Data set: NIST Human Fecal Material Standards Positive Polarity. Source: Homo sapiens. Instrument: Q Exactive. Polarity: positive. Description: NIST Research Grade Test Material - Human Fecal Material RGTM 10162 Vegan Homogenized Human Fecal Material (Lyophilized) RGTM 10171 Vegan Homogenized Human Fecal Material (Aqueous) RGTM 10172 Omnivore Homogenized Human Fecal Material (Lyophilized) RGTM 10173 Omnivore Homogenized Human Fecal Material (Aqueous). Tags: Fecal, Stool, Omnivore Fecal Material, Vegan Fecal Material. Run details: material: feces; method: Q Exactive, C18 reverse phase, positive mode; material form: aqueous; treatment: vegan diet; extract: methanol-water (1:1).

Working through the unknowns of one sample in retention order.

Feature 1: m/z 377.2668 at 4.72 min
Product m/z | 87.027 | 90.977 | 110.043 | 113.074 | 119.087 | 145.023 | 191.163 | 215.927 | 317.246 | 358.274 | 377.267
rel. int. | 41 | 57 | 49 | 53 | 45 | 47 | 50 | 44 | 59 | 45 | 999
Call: Tentative composition C21H38NaO4+. A better scan would help confirm this.

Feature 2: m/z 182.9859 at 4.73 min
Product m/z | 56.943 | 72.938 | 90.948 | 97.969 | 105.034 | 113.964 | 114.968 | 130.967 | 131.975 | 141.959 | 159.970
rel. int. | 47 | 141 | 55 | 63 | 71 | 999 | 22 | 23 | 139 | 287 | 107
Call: Reads as inorganic or metal-containing ion.

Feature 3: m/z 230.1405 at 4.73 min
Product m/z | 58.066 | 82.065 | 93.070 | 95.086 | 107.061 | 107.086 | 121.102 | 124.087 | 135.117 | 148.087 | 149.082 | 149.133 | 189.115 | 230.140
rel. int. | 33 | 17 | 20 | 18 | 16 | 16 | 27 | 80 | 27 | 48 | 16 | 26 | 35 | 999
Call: Tentative composition C12H16N5+.
Peaks:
m/z 230.140 C12H16N5+ precursor
m/z 189.115 C10H13N4+ loss of C2H3N
m/z 149.082 C7H9N4+ loss of C5H7N
m/z 148.087 C8H10N3+ loss of C4H6N2
m/z 124.087 C6H10N3+
m/z 121.102 C9H13+
m/z 107.086 C8H11+
m/z 107.061 C6H7N2+
m/z 95.086 C7H11+
m/z 93.070 C7H9+
m/z 82.065 C5H8N+
m/z 58.066 C3H8N+

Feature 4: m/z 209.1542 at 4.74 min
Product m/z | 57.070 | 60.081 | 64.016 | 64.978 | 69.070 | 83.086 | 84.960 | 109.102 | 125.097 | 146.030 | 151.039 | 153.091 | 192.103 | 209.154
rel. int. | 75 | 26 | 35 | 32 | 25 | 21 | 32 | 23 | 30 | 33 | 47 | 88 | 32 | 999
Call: Losses from the precursor: C4H8 to 153.091. Small ions: 125.097 C8H13O+, 109.102 C8H13+, 83.086 C6H11+, 69.070 C5H9+, 60.081 C3H10N+, 57.070 C4H9+.

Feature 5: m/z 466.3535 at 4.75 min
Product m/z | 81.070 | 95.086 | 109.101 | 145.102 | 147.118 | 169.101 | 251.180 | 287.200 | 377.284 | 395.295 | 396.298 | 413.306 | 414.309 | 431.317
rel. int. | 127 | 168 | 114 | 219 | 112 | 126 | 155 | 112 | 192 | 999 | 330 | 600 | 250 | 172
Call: Likely formula C27H44O5 ([M+NH4]+, ion C27H48NO5+). Likely class: Steroids and steroid derivatives.
Chance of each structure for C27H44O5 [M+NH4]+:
0.30 CC(=CCCC(C)C1CCC2C3C(O)CC4CC(O)CCC4(C)C3CC(O)C12C)C(=O)O
0.07 C=CCC1C(O)C2C(CC(O)C3(C)C(C(C)CCC(=O)O)CCC23)C2(C)CCC(O)CC12
0.63 other
Peaks:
m/z 431.317 C27H43O4+ loss of H2O + NH3
m/z 413.306 C27H41O3+ loss of 2 H2O + NH3
m/z 395.295 C27H39O2+ loss of H9NO3
m/z 377.284 C27H37O+ loss of H11NO4
m/z 251.180 C19H23+
m/z 169.101 C13H13+
m/z 147.118 C11H15+
m/z 145.102 C11H13+
m/z 109.101 C8H13+
m/z 95.086 C7H11+
m/z 81.070 C6H9+

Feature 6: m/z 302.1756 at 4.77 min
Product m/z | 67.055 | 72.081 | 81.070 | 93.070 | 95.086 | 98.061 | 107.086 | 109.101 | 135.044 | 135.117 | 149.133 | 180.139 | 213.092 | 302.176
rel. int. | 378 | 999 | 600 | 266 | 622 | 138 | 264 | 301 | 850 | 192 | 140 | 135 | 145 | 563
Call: Tentatively Piperamide-C7:1, O=C(CCCCC=Cc1ccc2c(c1)OCO2)N1CCCC1 (C18H23NO3, [M+H]+). Likely class: Benzodioxoles.
Chance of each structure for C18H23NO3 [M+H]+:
0.70 Piperamide-C7:1, O=C(CCCCC=Cc1ccc2c(c1)OCO2)N1CCCC1
0.30 other
Peaks:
m/z 302.176 C18H24NO3+ precursor
m/z 213.092 C14H13O2+ loss of C4H11NO
m/z 180.139 C11H18NO+
m/z 149.133 C11H17+
m/z 135.117 C10H15+
m/z 135.044 C8H7O2+
m/z 109.101 C8H13+
m/z 107.086 C8H11+
m/z 98.061 C5H8NO+
m/z 95.086 C7H11+
m/z 93.070 C7H9+
m/z 81.070 C6H9+
m/z 72.081 C4H10N+
m/z 67.055 C5H7+

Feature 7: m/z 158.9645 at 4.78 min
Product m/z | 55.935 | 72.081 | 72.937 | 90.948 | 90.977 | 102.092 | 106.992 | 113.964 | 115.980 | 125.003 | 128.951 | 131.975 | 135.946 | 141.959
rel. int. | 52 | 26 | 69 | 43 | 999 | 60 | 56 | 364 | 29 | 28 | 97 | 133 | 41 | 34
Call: Reads as inorganic or metal-containing ion.

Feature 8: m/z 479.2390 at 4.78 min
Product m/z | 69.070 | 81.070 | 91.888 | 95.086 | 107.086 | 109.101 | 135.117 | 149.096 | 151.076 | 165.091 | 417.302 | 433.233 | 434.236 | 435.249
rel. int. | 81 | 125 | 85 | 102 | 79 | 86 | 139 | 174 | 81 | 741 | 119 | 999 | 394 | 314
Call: Losses from the precursor: CO2 to 435.249, CH2O2 to 433.233. Small ions: 165.091 C10H13O2+, 149.096 C10H13O+, 135.117 C10H15+, 109.101 C8H13+, 107.086 C8H11+, 95.086 C7H11+, 81.070 C6H9+, 69.070 C5H9+.

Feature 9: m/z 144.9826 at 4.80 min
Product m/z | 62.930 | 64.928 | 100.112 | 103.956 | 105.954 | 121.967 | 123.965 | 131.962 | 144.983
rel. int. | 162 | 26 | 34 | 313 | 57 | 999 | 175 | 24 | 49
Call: Reads as inorganic or metal-containing ion.

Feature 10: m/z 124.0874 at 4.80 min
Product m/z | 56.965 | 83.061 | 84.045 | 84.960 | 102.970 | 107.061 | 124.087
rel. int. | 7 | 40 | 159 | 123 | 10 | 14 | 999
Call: Tentative composition C6H10N3+.

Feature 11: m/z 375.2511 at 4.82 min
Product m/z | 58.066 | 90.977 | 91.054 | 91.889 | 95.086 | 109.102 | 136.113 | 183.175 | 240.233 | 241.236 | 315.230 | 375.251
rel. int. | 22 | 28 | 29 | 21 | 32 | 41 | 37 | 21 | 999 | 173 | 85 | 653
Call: Tentative composition C21H36NaO4+. Some main peaks are unassigned, so the spectrum may be mixed.

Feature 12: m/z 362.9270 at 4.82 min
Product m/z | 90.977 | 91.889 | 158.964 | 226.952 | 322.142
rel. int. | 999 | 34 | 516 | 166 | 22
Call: Probably not a sample metabolite as such: salt cluster ion, C5H5O10Na6+.

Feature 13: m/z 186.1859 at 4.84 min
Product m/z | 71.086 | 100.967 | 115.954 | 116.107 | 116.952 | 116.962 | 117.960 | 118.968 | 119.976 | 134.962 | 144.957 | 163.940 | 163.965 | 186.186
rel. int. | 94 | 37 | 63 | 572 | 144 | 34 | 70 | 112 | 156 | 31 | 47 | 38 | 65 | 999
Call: Likely formula C11H23NO ([M+H]+, ion C11H24NO+).
Chance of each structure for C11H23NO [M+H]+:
0.08 CCC(C)CNC(=O)C(C)C(C)C (in silico)
0.07 N-[(2S)-2-methylbutyl]hexanamide, CCCCCC(=O)NCC(C)CC
0.06 3-methyl-N-(2-methylbutyl)pentanamide, CCC(C)CNC(=O)CC(C)CC
0.03 N-pentylhexanamide, CCCCCNC(=O)CCCCC
0.76 other
Peaks:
m/z 186.186 C11H24NO+ precursor
m/z 116.107 C6H14NO+ loss of C5H10
m/z 71.086 C5H11+

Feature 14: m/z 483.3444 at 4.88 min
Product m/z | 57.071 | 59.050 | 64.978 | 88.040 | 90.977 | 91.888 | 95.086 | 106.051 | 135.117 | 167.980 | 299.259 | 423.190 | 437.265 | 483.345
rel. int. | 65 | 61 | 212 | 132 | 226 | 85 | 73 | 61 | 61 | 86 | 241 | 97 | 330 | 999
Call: Small ions: 135.117 C10H15+, 95.086 C7H11+, 88.040 C3H6NO2+, 59.050 C3H7O+.

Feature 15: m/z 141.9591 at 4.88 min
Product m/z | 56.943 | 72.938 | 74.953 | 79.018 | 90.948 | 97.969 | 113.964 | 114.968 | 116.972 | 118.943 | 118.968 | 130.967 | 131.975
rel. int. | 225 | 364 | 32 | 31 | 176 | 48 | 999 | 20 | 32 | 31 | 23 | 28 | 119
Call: Reads as inorganic or metal-containing ion.

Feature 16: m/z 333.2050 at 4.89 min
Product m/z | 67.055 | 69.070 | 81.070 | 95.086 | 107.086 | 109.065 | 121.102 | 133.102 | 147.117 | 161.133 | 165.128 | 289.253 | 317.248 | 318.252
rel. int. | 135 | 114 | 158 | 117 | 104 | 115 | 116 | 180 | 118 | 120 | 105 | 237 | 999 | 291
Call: Tentative composition C18H30NaO4+. Another ion of the same compound would help confirm this. Some main peaks are unassigned, so the spectrum may be mixed.

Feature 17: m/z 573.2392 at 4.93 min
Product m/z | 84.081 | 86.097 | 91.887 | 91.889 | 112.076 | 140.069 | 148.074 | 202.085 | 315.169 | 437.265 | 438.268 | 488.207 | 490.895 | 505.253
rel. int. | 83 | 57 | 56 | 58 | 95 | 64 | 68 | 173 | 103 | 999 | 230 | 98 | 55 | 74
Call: Small ions: 112.076 C6H10NO+, 86.097 C5H12N+, 84.081 C5H10N+.

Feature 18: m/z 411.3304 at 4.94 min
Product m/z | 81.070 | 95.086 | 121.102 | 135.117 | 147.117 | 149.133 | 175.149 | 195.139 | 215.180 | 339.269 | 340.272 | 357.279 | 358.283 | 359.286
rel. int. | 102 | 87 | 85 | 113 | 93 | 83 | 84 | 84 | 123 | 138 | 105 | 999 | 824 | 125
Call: Tentative composition C24H44NO4+. The selected precursor is its M+1 isotope peak.

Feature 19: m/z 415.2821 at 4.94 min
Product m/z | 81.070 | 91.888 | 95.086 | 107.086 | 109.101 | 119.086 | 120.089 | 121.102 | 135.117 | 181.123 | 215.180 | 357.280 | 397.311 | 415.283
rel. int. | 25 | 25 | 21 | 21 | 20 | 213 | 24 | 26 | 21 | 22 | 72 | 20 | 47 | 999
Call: Tentative composition C24H40NaO4+.
Chance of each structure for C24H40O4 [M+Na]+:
0.10 Deoxycholic acid, CC(CCC(=O)O)C1CCC2C3CCC4CC(O)CCC4(C)C3CC(O)C12C
0.10 ChenoDeoxyCholic acid, CC(CCC(=O)O)C1CCC2C3C(O)CC4CC(O)CCC4(C)C3CCC12C
0.05 Hyodeoxycholic acid, CC(CCC(=O)O)C1CCC2C3CC(O)C4CC(O)CCC4(C)C3CCC12C
0.04 CC(CCC(=O)O)C1CCC2C3CCC4CC(O)CCC4(C)C3C(O)CC12C
0.03 Isodeoxycholic acid, CC(CCC(=O)O)C1CCC2C3C(O)CC4CCCCC4(C)C3CC(O)C12C
0.68 other
Peaks:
m/z 415.283 C24H40NaO4+ precursor
m/z 357.280 C24H37O2+ loss of H3NaO2
m/z 215.180 C16H23+
m/z 181.123 C11H17O2+
m/z 135.117 C10H15+
m/z 121.102 C9H13+
m/z 119.086 C9H11+
m/z 109.101 C8H13+
m/z 107.086 C8H11+
m/z 95.086 C7H11+
m/z 81.070 C6H9+

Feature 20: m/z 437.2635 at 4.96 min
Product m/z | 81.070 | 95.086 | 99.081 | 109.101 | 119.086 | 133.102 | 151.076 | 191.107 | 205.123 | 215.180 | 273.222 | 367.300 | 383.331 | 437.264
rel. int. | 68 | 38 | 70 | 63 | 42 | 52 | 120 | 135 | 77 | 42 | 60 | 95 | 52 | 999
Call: Small ions: 151.076 C9H11O2+, 133.102 C10H13+, 119.086 C9H11+, 109.101 C8H13+, 99.081 C6H11O+, 95.086 C7H11+, 81.070 C6H9+.

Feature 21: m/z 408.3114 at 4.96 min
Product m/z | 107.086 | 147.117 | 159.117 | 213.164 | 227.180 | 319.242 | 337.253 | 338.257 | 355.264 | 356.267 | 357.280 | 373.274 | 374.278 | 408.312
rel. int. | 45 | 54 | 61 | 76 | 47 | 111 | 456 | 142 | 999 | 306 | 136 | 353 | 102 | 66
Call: [M+NH4]+ of C24H38O4; a weak lead is 7alpha-hydroxy-3-oxo-5beta-cholan-24-oate, CC(CCC(=O)O)C1CCC2C3C(O)CC4CC(=O)CCC4(C)C3CCC12C or something close to it.
Chance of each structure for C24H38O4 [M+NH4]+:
0.42 7alpha-hydroxy-3-oxo-5beta-cholan-24-oate, CC(CCC(=O)O)C1CCC2C3C(O)CC4CC(=O)CCC4(C)C3CCC12C
0.24 12alpha-hydroxy-3-oxo-5beta-cholan-24-oate, CC(CCC(=O)O)C1CCC2C3CCC4CC(=O)CCC4(C)C3CC(O)C12C
0.06 3beta-Hydroxy-11-oxo-5beta-cholan-24-oic Acid, CC(CCC(=O)O)C1CCC2C3CCC4CC(O)CCC4(C)C3C(=O)CC12C
0.05 CC(CCC(=O)O)C1CCC2C3CC(=O)C4CC(O)CCC4(C)C3CCC12C
0.23 other
Peaks:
m/z 408.312 C24H42NO4+ precursor
m/z 373.274 C24H37O3+ loss of H2O + NH3
m/z 355.264 C24H35O2+ loss of 2 H2O + NH3
m/z 337.253 C24H33O+ loss of H9NO3
m/z 319.242 C24H31+ loss of H11NO4
m/z 213.164 C16H21+
m/z 159.117 C12H15+
m/z 147.117 C11H15+
m/z 107.086 C8H11+

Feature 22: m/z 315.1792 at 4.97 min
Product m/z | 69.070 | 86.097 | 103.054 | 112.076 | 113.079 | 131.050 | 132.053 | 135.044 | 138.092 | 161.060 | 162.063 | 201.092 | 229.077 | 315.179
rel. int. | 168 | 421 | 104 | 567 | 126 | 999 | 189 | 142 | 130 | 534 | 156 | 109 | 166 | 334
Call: Tentative composition C19H24NO3+. The selected precursor is its M+1 isotope peak.

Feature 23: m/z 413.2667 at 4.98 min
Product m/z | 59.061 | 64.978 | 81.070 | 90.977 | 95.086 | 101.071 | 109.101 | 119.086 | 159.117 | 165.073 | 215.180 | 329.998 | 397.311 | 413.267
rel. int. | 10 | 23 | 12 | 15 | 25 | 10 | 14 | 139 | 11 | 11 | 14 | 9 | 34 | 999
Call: [M+Na]+ of C24H38O4; a weak lead is 7alpha-hydroxy-3-oxo-5beta-cholan-24-oate, CC(CCC(=O)O)C1CCC2C3C(O)CC4CC(=O)CCC4(C)C3CCC12C or something close to it.
Chance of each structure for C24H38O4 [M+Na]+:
0.41 7alpha-hydroxy-3-oxo-5beta-cholan-24-oate, CC(CCC(=O)O)C1CCC2C3C(O)CC4CC(=O)CCC4(C)C3CCC12C
0.07 12alpha-hydroxy-3-oxo-5beta-cholan-24-oate, CC(CCC(=O)O)C1CCC2C3CCC4CC(=O)CCC4(C)C3CC(O)C12C
0.06 CC(CCC(=O)O)C1CCC2C3CC(=O)C4CC(O)CCC4(C)C3CCC12C
0.46 other
Peaks:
m/z 413.267 C24H38NaO4+ precursor
m/z 215.180 C16H23+
m/z 159.117 C12H15+
m/z 119.086 C9H11+
m/z 109.101 C8H13+
m/z 95.086 C7H11+
m/z 81.070 C6H9+

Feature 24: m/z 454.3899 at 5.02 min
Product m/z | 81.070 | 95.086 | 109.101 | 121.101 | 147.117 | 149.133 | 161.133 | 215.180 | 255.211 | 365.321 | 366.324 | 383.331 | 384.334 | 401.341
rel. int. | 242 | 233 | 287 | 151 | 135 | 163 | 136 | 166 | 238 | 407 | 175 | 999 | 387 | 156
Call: [M+NH4]+ of C27H48O4; probably 5beta-cholestane-3alpha,7alpha,12alpha,26-tetrol, CC(CO)CCCC(C)C1CCC2C3C(O)CC4CC(O)CCC4(C)C3CC(O)C12C or a near isomer. Likely class: Steroids and steroid derivatives.
Chance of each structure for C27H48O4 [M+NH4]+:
0.11 Cholestane-3,7,12,25-tetrol, CC(CCCC(C)(C)O)C1CCC2C3C(O)CC4CC(O)CCC4(C)C3CC(O)C12C
0.08 5beta-cholestane-3alpha,7alpha,12alpha,26-tetrol, CC(CO)CCCC(C)C1CCC2C3C(O)CC4CC(O)CCC4(C)C3CC(O)C12C
0.05 5beta-cholestane-3alpha,7alpha,12alpha,24-tetrol, CC(C)C(O)CCC(C)C1CCC2C3C(O)CC4CC(O)CCC4(C)C3CC(O)C12C
0.03 5beta-Cholestane-3alpha,7alpha,12alpha,23-tetrol, CC(C)CC(O)CC(C)C1CCC2C3C(O)CC4CC(O)CCC4(C)C3CC(O)C12C
0.73 other
Peaks:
m/z 383.331 C27H43O+ loss of H9NO3
m/z 365.321 C27H41+ loss of H11NO4
m/z 215.180 C16H23+
m/z 161.133 C12H17+
m/z 149.133 C11H17+
m/z 147.117 C11H15+
m/z 121.101 C9H13+
m/z 109.101 C8H13+
m/z 95.086 C7H11+
m/z 81.070 C6H9+

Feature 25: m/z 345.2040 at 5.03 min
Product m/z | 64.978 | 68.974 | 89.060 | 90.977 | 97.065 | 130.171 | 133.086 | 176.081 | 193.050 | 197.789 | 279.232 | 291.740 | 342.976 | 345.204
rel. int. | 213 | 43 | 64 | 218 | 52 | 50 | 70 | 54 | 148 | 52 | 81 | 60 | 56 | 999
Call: Tentative composition C19H30NaO4+. A better scan would help confirm this.

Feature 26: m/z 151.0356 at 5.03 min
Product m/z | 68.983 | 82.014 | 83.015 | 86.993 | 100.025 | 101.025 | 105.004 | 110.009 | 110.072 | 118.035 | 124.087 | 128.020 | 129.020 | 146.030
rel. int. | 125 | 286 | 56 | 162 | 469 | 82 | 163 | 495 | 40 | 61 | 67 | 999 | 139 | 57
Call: Probably not a sample metabolite as such: magnesium adduct ion, MgC5H7N2O2+.

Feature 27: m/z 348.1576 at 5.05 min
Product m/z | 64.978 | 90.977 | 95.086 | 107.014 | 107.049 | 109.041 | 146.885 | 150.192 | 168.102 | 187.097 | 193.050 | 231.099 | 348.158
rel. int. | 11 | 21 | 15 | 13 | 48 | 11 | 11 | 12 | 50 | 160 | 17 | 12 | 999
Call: Tentatively O=C(C=CC=CCCC=Cc1ccc2c(c1)OCO2)N1CCCC1 (C20H23NO3, [M+Na]+).
Chance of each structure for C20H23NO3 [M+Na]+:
0.69 O=C(C=CC=CCCC=Cc1ccc2c(c1)OCO2)N1CCCC1
0.31 other
Peaks:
m/z 348.158 C20H23NNaO3+ precursor
m/z 231.099 C12H16NaO3+
m/z 193.050 C11H8NNaO+•
m/z 187.097 C10H14NNaO+•
m/z 168.102 C9H14NO2+
m/z 107.049 C7H7O+
m/z 95.086 C7H11+

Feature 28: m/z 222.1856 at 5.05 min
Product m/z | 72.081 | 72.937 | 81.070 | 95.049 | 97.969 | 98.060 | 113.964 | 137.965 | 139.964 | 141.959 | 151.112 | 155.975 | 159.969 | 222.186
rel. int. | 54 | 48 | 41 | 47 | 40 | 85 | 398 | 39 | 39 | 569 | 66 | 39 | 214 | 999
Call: Tentative composition C14H24NO+. Some main peaks are unassigned, so the spectrum may be mixed.

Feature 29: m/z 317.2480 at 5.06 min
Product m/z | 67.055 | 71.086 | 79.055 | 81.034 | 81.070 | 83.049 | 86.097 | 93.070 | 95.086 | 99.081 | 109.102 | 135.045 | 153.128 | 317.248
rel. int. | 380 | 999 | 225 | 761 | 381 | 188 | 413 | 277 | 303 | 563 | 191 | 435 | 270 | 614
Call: Small ions: 153.128 C10H17O+, 109.102 C8H13+, 99.081 C6H11O+, 95.086 C7H11+, 93.070 C7H9+, 86.097 C5H12N+, 83.049 C5H7O+, 81.070 C6H9+, 81.034 C5H5O+, 79.055 C6H7+, 71.086 C5H11+, 67.055 C5H7+. Often a marker: 86.097 (leucine or isoleucine immonium); isomers are possible.
